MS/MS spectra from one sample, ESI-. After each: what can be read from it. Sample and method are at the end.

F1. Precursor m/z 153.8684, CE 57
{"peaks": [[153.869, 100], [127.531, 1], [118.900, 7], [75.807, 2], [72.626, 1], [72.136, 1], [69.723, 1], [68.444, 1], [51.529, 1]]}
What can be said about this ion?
Reads as inorganic or metal-containing ion. A better scan would help confirm this. It comes off at 415 s.

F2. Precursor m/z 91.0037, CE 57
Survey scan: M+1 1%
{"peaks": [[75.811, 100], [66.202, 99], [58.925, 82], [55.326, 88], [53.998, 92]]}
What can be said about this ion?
Tentative composition C2H3O4-. A better scan would help confirm this. Some main peaks are unassigned, so the spectrum may be mixed. It comes off at 417 s.

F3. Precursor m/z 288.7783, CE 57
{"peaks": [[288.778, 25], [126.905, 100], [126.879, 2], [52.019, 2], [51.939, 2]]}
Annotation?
Reads as inorganic or metal-containing ion. It comes off at 418 s.

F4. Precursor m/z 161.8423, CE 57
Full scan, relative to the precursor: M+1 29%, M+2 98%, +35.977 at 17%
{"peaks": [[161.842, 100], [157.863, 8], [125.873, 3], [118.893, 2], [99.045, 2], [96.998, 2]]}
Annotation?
Reads as inorganic or metal-containing ion. It comes off at 418 s.

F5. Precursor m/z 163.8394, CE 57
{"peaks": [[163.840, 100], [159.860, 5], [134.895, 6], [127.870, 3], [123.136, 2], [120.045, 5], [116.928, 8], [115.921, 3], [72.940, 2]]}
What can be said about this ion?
Reads as inorganic or metal-containing ion. It comes off at 418 s.

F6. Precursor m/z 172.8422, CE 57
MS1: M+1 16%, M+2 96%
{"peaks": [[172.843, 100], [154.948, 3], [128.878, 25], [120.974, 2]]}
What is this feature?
Reads as inorganic or metal-containing ion. A better scan would help confirm this. It comes off at 419 s.

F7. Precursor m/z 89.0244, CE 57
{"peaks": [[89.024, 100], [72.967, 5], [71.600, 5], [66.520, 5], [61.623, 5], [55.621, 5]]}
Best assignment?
Tentative composition C3H5O3-. A better scan would help confirm this. It comes off at 419 s.

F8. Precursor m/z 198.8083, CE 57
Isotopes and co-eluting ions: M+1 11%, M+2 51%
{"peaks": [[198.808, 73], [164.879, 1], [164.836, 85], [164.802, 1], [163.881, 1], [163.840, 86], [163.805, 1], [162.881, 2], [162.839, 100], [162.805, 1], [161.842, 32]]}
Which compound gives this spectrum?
Reads as inorganic or metal-containing ion. It comes off at 419 s.

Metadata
Organism or sample type: Homo sapiens
Instrument: Thermo Q Exactive HF hybrid Orbitrap
Study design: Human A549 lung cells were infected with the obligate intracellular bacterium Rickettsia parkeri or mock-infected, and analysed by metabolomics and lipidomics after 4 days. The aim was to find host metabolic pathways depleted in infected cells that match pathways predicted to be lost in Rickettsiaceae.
Run details: strain: A549; treatment: mock infection (DMEM only); material: A549 cells; time: 4 days; genotype: Human
Dataset: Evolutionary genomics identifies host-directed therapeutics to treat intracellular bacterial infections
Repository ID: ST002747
